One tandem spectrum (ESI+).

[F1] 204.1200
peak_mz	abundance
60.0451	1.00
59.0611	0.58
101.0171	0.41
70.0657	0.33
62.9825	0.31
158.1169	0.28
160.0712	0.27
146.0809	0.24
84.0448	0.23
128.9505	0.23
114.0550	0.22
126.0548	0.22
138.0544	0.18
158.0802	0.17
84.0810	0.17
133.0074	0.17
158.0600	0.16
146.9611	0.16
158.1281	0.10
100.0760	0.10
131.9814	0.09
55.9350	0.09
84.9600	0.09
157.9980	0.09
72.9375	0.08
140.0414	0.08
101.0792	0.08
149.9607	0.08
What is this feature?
Likely inorganic or metal-containing ion. This scan alone may not settle the call. RT 0.5 min.

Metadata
Organism: Papio
Instrument: Q Exactive
Preparation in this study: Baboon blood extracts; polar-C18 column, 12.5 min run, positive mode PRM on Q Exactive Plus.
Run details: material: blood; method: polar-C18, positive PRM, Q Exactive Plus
Study: Massive UTEP BB Pos PRM 04192019
